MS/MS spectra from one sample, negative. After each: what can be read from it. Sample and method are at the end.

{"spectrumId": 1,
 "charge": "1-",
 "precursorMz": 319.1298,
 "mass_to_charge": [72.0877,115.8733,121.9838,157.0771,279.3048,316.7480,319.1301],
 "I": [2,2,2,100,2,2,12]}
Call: Tentative composition C16H19N2O5-. Confidence 0.83. Eluted at 10.1 min. Collision energy 40.
Fragment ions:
- 319.1301 = C16H19N2O5- precursor
- 157.0771 = C10H9N2- (loss of C6H10O5)

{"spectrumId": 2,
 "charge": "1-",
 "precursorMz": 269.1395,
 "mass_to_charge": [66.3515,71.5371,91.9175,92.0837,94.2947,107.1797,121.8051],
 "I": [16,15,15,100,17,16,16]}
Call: Ion formula C14H21O5-; adduct and structure open. This scan alone may not settle the call. Much of the strong signal is not assigned to this ion. Eluted at 10.1 min. Collision energy 40.

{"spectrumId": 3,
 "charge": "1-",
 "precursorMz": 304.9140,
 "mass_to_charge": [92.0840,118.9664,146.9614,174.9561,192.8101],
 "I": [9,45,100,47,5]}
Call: Likely inorganic or metal-containing ion. Confidence 0.80. Eluted at 10.1 min. Collision energy 40.

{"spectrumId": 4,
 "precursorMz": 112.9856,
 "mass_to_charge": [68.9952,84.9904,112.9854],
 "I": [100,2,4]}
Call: Likely Trifluoroacetic acid, O=C(O)C(F)(F)F (C2HF3O2, [M-H]-). Confidence 0.81. Eluted at 10.1 min. Collision energy 40.
Chance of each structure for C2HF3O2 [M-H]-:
- Trifluoroacetic acid, O=C(O)C(F)(F)F: 0.81
- something else: 0.19
Fragment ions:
- 112.9854 = C2F3O2- precursor
- 68.9952 = CF3- (loss of CO2)

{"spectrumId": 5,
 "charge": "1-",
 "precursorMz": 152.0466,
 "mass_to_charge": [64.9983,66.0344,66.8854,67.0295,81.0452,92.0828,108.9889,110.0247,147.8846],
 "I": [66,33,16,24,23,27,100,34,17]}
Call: Tentative composition C6H6N3O2-. Much of the strong signal is not assigned to this ion. Eluted at 10.1 min. Collision energy 40.

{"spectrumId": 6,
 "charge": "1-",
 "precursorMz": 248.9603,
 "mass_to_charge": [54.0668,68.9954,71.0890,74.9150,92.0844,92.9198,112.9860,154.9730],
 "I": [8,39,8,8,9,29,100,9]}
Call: Likely inorganic or metal-containing ion. Confidence 0.80. Eluted at 10.1 min. Collision energy 40.

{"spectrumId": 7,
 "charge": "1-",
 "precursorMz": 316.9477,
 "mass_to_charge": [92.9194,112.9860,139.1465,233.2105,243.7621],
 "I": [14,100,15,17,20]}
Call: Likely inorganic or metal-containing ion. Confidence 0.65. Eluted at 10.2 min. Collision energy 40.

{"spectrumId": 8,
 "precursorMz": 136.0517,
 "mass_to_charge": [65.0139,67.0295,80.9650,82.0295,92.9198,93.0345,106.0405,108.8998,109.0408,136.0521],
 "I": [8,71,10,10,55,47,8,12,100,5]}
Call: C6H6N3O-; most likely C6H7N3O as [M-H]-. No structure assigned. Confidence 0.76. The spectrum may be mixed. Eluted at 10.2 min. Collision energy 40.
Fragment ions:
- 136.0521 = C6H6N3O- precursor
- 109.0408 = C5H5N2O- (loss of HCN)
- 106.0405 = C5H4N3- (loss of CH2O)
- 82.0295 = C4H4NO- (loss of C2H2N2)
- 67.0295 = C3H3N2- (loss of C3H3NO)
- 65.0139 = C3HN2- (loss of C3H5NO)

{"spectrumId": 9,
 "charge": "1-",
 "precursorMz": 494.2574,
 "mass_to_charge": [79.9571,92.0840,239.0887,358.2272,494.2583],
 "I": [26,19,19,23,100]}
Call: Ion formula C26H40NO6S-; adduct and structure open. This scan alone may not settle the call. Eluted at 10.2 min. Collision energy 40.

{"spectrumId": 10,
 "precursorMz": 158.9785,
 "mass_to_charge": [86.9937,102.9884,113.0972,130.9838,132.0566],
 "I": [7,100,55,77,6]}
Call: Probably not a sample metabolite as such: magnesium adduct ion, MgC3H3O6-. Confidence 0.54. Eluted at 10.2 min. Collision energy 40.

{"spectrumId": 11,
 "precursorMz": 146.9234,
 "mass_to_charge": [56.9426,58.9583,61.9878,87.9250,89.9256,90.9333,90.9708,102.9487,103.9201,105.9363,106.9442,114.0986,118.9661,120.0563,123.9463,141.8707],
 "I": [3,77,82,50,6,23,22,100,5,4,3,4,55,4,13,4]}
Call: Likely inorganic or metal-containing ion. Confidence 0.80. The spectrum may be mixed. Eluted at 10.3 min. Collision energy 40.

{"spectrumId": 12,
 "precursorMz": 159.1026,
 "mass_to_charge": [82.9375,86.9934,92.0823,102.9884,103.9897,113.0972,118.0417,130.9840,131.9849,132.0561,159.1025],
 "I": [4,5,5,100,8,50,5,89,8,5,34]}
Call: Tentative composition C8H15O3-. Much of the strong signal is not assigned to this ion. The spectrum may be mixed. Eluted at 10.3 min. Collision energy 40.

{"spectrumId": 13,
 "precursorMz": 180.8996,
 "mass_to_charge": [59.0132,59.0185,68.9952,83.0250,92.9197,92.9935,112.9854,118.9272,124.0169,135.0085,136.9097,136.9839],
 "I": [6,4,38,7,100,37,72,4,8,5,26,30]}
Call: Likely inorganic or metal-containing ion. Confidence 0.80. The spectrum may be mixed. Eluted at 10.3 min. Collision energy 40.

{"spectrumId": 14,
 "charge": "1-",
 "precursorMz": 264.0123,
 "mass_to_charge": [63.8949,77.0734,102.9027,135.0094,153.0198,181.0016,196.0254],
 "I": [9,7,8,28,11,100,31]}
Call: [M-H+HCOONa]- of C8H7NO5; best candidate, uncertain: 5-Nitrovanillin, COc1cc(C=O)cc([N+](=O)[O-])c1O. Another ion of the same compound would help confirm this. Confidence 0.66. Eluted at 10.3 min. Collision energy 40.
Fragment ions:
- 196.0254 = C8H6NO5- (loss of CHNaO2)
- 153.0198 = C7H5O4- (loss of C2H2NNaO3)

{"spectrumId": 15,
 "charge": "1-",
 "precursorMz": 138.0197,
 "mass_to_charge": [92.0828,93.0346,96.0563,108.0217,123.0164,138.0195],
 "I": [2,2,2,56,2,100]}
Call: Ion formula C6H4NO3-; adduct and structure open. This scan alone may not settle the call. Eluted at 10.3 min. Collision energy 40.

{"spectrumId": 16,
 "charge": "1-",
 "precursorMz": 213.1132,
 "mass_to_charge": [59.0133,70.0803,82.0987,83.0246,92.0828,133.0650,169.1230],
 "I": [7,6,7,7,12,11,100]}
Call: C11H17O4-; most likely C11H18O4 as [M-H]-. No structure assigned. This scan alone may not settle the call. Confidence 0.84. Eluted at 10.3 min. Collision energy 40.
Fragment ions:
- 169.1230 = C10H17O2- (loss of CO2)
- 133.0650 = C9H9O- (loss of C2H8O3)
- 59.0133 = C2H3O2- (loss of C9H14O2)

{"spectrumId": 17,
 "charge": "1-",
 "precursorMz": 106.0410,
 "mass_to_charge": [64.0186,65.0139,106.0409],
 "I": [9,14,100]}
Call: C5H4N3-; most likely C5H5N3 as [M-H]-. No structure assigned. Confidence 0.98. Eluted at 10.3 min. Collision energy 40.
Chance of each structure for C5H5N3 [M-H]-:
- 2-(1-aminoethylidene)propanedinitrile, CC(N)=C(C#N)C#N: 0.06
- CC(CC#N)=NC#N (in silico): 0.05
- something else: 0.89
Fragment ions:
- 106.0409 = C5H4N3- precursor
- 65.0139 = C3HN2- (loss of C2H3N)
- 64.0186 = C4H2N- (loss of CH2N2)

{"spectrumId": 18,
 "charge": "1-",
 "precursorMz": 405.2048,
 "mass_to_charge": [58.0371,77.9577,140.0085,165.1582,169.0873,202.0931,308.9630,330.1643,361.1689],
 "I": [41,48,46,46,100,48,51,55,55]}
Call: [M+Cl]- of C20H34O6; best candidate, uncertain: TXB2, CCCCCC(O)C=CC1OC(O)CC(O)C1CC=CCCCC(=O)O. Much of the strong signal is not assigned to this ion. Eluted at 10.4 min. Collision energy 40.

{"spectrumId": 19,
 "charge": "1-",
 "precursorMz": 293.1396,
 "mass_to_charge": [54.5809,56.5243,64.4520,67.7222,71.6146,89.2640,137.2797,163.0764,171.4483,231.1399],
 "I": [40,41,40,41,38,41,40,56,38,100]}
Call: C16H21O5-; most likely C16H22O5 as [M-H]-. No structure assigned. Much of the strong signal is not assigned to this ion. Eluted at 10.4 min. Collision energy 40.

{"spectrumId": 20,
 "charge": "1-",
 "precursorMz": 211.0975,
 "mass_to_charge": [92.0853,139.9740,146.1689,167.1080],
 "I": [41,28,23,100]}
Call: C11H15O4-; most likely C11H16O4 as [M-H]-. No structure assigned. Confidence 0.85. Eluted at 10.4 min. Collision energy 40.
Fragment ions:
- 167.1080 = C10H15O2- (loss of CO2)

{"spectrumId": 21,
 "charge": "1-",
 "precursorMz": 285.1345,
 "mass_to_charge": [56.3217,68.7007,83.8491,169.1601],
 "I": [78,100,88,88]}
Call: Tentative composition C14H21O6-. This scan alone may not settle the call. Much of the strong signal is not assigned to this ion. Eluted at 10.4 min. Collision energy 40.

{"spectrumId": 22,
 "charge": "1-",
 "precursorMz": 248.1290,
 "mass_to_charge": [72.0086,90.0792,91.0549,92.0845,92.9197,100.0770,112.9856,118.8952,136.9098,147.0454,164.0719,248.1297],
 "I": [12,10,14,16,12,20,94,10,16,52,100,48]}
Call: Tentative composition C14H18NO3-. This spectrum alone may not be enough to confirm it. Confidence 0.79. Eluted at 10.5 min. Collision energy 40.
Fragment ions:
- 248.1297 = C14H18NO3- precursor
- 164.0719 = C9H10NO2- (loss of C5H8O)
- 147.0454 = C9H7O2- (loss of C5H11NO)
- 100.0770 = C5H10NO- (loss of C9H8O2)
- 91.0549 = C7H7- (loss of C7H11NO3)
- 72.0086 = C2H2NO2- (loss of C12H16O)

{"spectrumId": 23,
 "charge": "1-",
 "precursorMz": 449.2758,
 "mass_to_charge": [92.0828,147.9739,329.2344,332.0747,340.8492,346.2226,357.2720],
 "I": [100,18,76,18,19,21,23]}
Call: Tentative composition C22H41O9-. Much of the strong signal is not assigned to this ion. Eluted at 10.5 min. Collision energy 40.

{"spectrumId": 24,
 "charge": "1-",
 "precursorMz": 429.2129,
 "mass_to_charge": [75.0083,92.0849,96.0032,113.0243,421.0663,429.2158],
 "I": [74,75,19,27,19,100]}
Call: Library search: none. No formula scored well. Eluted at 10.5 min. Collision energy 40.

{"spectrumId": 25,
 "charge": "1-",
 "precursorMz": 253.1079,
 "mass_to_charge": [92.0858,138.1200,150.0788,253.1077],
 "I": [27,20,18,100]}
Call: Tentative composition C13H17O5-. Eluted at 10.5 min. Collision energy 40.

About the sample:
Organism or sample type: Canis lupus familiaris
Acquired on: Thermo Q Exactive Orbitrap
This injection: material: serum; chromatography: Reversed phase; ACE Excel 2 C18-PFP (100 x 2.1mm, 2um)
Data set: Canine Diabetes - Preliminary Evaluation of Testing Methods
